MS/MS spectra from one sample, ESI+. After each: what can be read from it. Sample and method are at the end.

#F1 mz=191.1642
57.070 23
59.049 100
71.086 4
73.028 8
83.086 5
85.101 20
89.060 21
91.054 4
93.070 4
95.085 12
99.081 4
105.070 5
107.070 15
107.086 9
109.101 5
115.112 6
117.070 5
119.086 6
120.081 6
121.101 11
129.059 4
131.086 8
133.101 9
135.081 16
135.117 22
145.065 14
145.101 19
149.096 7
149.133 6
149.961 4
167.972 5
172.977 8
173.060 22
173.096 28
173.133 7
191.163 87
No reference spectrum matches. Candidate ion formulas, none certain: C10H23O3+ (56% of fragment height). Low-mass fragments fit 115.112 C7H15O+, 107.070 C4H11O3+, 89.060 C4H9O2+, 85.101 C6H13+, 59.049 C3H7O+, 57.070 C4H9+. Retention time: 11.3 min.

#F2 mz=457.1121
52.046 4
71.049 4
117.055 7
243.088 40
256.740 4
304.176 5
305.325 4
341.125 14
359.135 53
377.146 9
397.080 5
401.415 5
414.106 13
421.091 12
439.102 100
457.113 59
[M+H]+ of C17H21N4O9P, probably flavin mononucleotide, Cc1cc2nc3c(O)nc(=O)nc-3n(CC(O)C(O)C(O)COP(=O)(O)O)c2cc1C. Likely class: Pteridines and derivatives. Retention time: 11.3 min.
Peaks:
  457.113: precursor
  439.102: C17H20N4O8P+ (H2O lost)
  421.091: C17H18N4O7P+ (2 H2O lost)
  414.106: C16H21N3O8P+ (HNCO lost)
  397.080: C16H18N2O8P+ (CH4N2O lost)
  377.146: C17H21N4O6+ (HPO3 lost)
  359.135: C17H19N4O5+ (H3PO4 lost)
  243.088: C12H11N4O2+
  117.055: C5H9O3+
  71.049: C4H7O+
Candidates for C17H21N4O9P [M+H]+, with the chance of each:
  flavin mononucleotide, Cc1cc2nc3c(O)nc(=O)nc-3n(CC(O)C(O)C(O)COP(=O)(O)O)c2cc1C: 85%
  Cc1cc2nc3c(=O)[nH]c(=O)nc-3n(CC(O)C(OP(=O)(O)O)C(O)CO)c2cc1C: 3%
  other: 12%

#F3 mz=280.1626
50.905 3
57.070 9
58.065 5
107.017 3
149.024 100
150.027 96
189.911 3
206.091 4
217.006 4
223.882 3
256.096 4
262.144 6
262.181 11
Composition C16H23O4+; not identified further. The selected precursor is its M+1 isotope peak. Retention time: 11.3 min.

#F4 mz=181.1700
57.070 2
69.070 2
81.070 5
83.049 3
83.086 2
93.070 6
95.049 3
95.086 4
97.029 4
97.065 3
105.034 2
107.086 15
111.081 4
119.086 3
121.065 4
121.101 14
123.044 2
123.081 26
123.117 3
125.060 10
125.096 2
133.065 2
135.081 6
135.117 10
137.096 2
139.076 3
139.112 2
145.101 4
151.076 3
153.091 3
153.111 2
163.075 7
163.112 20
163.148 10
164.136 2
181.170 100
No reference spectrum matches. Formula: undetermined. Low-mass fragments fit 135.117 C10H15+, 123.117 C9H15+, 107.086 C8H11+, 95.086 C7H11+, 93.070 C7H9+, 83.086 C6H11+, 81.070 C6H9+, 69.070 C5H9+, 57.070 C4H9+. Retention time: 11.3 min.

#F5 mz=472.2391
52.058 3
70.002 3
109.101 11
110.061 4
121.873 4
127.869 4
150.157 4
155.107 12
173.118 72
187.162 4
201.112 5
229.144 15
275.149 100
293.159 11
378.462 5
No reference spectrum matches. Candidate ion formulas, none certain: C19H38NO12+ (73% of fragment height). The first would be C19H34O12 as [M+NH4]+. If C19H38NO12+: peaks explained: 293.159 C13H25O7+, 275.149 C13H23O6+, 229.144 C12H21O4+, 201.112 C10H17O4+, 173.118 C9H17O3+, 155.107 C9H15O2+, 109.101 C8H13+. Retention time: 11.3 min.

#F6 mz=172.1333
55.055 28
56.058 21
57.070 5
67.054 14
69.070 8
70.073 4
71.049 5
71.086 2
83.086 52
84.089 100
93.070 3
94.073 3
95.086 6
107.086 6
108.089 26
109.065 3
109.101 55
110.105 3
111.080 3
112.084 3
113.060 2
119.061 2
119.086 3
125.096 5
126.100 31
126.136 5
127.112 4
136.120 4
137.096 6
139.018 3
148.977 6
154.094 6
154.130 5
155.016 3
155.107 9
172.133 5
C9H18NO2+; most likely C9H14O2 as [M+NH4]+. No structure assigned. Some main peaks are unassigned, so the spectrum may be mixed. Retention time: 11.3 min.

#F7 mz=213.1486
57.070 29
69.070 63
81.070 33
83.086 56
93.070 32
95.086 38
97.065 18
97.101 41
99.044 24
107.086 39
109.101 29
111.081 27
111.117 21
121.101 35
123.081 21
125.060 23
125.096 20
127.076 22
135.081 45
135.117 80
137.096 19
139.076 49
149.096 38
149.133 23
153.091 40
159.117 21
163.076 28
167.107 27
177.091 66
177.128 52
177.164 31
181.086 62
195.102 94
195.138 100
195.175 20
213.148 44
C12H21O3+; most likely C12H20O3 as [M+H]+. No structure assigned. Retention time: 11.4 min.
Peaks:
  213.148: precursor
  195.138: C12H19O2+ (H2O lost)
  177.128: C12H17O+ (2 H2O lost)
  167.107: C10H15O2+ (C2H6O lost)
  159.117: C12H15+ (3 H2O lost)
  153.091: C9H13O2+ (C3H8O lost)
  149.133: C11H17+ (CH2O2 + H2O lost)
  149.096: C10H13O+ (C2H8O2 lost)
  139.076: C8H11O2+ (C4H10O lost)
  137.096: C9H13O+ (C3H8O2 lost)
  135.117: C10H15+ (C2H6O3 lost)
  135.081: C9H11O+ (C3H10O2 lost)
  127.076: C7H11O2+ (C5H10O lost)
  125.096: C8H13O+ (C4H8O2 lost)
  125.060: C7H9O2+ (C5H12O lost)
  123.081: C8H11O+ (C4H10O2 lost)
  111.117: C8H15+
  111.081: C7H11O+
  109.101: C8H13+
  107.086: C8H11+
  99.044: C5H7O2+
  97.101: C7H13+
  97.065: C6H9O+
  95.086: C7H11+
  93.070: C7H9+
  83.086: C6H11+
  81.070: C6H9+
  69.070: C5H9+
  57.070: C4H9+

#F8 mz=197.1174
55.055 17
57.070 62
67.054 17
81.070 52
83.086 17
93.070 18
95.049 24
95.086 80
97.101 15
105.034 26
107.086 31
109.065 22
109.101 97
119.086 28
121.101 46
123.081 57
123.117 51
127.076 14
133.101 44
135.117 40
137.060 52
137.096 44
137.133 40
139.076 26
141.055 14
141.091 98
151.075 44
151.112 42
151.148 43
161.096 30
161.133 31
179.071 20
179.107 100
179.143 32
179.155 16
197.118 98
C11H17O3+; most likely C11H16O3 as [M+H]+. No structure assigned. Retention time: 11.4 min.
Peaks:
  197.118: precursor
  179.107: C11H15O2+ (H2O lost)
  161.096: C11H13O+ (2 H2O lost)
  151.112: C10H15O+ (CH2O2 lost)
  151.075: C9H11O2+ (C2H6O lost)
  141.091: C8H13O2+ (C3H4O lost)
  141.055: C7H9O3+ (C4H8 lost)
  139.076: C8H11O2+ (C3H6O lost)
  137.096: C9H13O+ (C2H4O2 lost)
  137.060: C8H9O2+ (C3H8O lost)
  135.117: C10H15+ (CH2O3 lost)
  133.101: C10H13+ (CH2O2 + H2O lost)
  127.076: C7H11O2+ (C4H6O lost)
  123.117: C9H15+ (C2H2O3 lost)
  123.081: C8H11O+ (C3H6O2 lost)
  119.086: C9H11+ (C2H6O3 lost)
  109.101: C8H13+ (C3H4O3 lost)
  109.065: C7H9O+ (C4H8O2 lost)
  107.086: C8H11+ (C3H6O3 lost)
  105.034: C7H5O+ (C4H12O2 lost)
  97.101: C7H13+
  95.086: C7H11+
  95.049: C6H7O+
  93.070: C7H9+
  83.086: C6H11+
  81.070: C6H9+
  67.054: C5H7+
  57.070: C4H9+
  55.055: C4H7+

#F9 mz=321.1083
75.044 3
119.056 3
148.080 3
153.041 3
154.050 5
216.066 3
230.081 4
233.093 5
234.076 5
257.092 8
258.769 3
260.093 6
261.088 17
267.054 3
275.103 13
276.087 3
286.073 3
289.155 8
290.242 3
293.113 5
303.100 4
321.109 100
C15H17N2O6+; most likely C15H16N2O6 as [M+H]+. No structure assigned. Retention time: 11.4 min.
Peaks:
  321.109: precursor
  276.087: C14H14NO5+ (CH3NO lost)
  275.103: C14H15N2O4+ (CH2O2 lost)
  267.054: C15H9NO4+•
  261.088: C13H13N2O4+ (C2H4O2 lost)
  260.093: C14H14NO4+ (CH3NO2 lost)
  257.092: C14H13N2O3+ (CH2O2 + H2O lost)
  234.076: C12H12NO4+ (C3H5NO2 lost)
  233.093: C12H13N2O3+ (C3H4O3 lost)
  230.081: C13H12NO3+ (C2H5NO3 lost)
  216.066: C12H10NO3+
  154.050: C7H8NO3+
  75.044: C3H7O2+

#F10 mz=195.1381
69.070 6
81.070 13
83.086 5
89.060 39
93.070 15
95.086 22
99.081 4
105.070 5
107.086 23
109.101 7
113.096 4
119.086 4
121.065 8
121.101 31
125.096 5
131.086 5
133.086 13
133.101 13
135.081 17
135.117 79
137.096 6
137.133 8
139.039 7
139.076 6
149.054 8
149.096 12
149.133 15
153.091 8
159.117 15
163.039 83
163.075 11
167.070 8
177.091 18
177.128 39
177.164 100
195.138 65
Composition C12H19O2+; not identified further. Retention time: 11.4 min.
Peaks:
  195.138: precursor
  177.128: C12H17O+ (H2O lost)
  159.117: C12H15+ (2 H2O lost)
  153.091: C9H13O2+ (C3H6 lost)
  149.133: C11H17+ (CH2O2 lost)
  149.096: C10H13O+ (C2H6O lost)
  139.076: C8H11O2+ (C4H8 lost)
  137.133: C10H17+ (C2H2O2 lost)
  137.096: C9H13O+ (C3H6O lost)
  135.117: C10H15+ (C2H4O2 lost)
  135.081: C9H11O+ (C3H8O lost)
  133.101: C10H13+ (C2H6O2 lost)
  131.086: C10H11+ (C2H8O2 lost)
  125.096: C8H13O+ (C4H6O lost)
  121.065: C8H9O+ (C4H10O lost)
  119.086: C9H11+ (C3H8O2 lost)
  113.096: C7H13O+ (C5H6O lost)
  109.101: C8H13+ (C4H6O2 lost)
  107.086: C8H11+ (C4H8O2 lost)
  105.070: C8H9+ (C4H10O2 lost)
  99.081: C6H11O+ (C6H8O lost)
  95.086: C7H11+
  93.070: C7H9+
  83.086: C6H11+
  81.070: C6H9+
  69.070: C5H9+

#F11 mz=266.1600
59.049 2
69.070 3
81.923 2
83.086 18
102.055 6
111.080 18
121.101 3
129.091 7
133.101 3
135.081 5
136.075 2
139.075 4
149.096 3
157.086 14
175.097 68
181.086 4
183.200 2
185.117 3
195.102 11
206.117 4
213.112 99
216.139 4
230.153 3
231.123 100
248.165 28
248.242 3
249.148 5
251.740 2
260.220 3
Tentatively the lipid MG 8:1;O2 (C11H20O6, [M+NH4]+). Retention time: 11.4 min.
Peaks:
  231.123: C11H19O5+ (H2O + NH3 lost)
  213.112: C11H17O4+ (2 H2O + NH3 lost)
  195.102: C11H15O3+ (H9NO3 lost)
  175.097: C8H15O4+ (C3H9NO2 lost)
  157.086: C8H13O3+
  139.075: C8H11O2+
  135.081: C9H11O+
  129.091: C7H13O2+
  111.080: C7H11O+
  83.086: C6H11+

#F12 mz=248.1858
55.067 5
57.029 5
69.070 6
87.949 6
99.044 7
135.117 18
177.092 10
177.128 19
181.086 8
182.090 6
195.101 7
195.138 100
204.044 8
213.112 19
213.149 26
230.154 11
Ion formula probably C12H26NO4+. Retention time: 11.5 min.
Peaks:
  213.149: C12H21O3+ (H2O + NH3 lost)
  195.138: C12H19O2+ (2 H2O + NH3 lost)
  177.128: C12H17O+ (H9NO3 lost)
  135.117: C10H15+
  99.044: C5H7O2+
  69.070: C5H9+

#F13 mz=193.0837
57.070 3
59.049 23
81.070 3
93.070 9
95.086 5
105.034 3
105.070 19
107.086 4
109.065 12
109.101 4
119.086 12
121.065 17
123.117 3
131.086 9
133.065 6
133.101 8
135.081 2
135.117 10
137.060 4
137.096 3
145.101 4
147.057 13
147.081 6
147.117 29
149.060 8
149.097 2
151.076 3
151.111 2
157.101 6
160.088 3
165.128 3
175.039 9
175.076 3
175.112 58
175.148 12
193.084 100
Ion formula probably C9H14NaO3+. Retention time: 11.5 min.

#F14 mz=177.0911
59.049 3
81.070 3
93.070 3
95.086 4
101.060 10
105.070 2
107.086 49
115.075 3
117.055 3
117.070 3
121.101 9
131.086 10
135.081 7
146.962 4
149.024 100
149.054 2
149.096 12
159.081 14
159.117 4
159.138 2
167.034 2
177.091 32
Composition C11H13O2+; not identified further. Retention time: 11.5 min.

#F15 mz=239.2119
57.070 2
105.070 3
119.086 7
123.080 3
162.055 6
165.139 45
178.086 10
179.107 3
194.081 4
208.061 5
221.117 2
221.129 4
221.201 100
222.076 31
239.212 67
Ion formula probably C14H27N2O+. The call may need more than this one scan. Retention time: 11.5 min.
Peaks:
  239.212: precursor
  221.201: C14H25N2+ (H2O lost)
  165.139: C10H17N2+ (C4H10O lost)
  119.086: C9H11+

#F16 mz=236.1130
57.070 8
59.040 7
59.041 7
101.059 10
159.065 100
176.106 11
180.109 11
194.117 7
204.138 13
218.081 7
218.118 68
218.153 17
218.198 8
Ion formula probably C9H18NO6+. Retention time: 11.5 min.

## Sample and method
Listed for the study as a whole: Synechococcus, environmental samples
Acquired on: Q Exactive HF
Preparation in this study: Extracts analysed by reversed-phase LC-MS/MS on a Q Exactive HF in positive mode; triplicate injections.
Material: algae extract
Method: positive mode LC-MS/MS, Q Exactive HF
Dataset: DOM Interlab-LCMS 2021 - Lab24
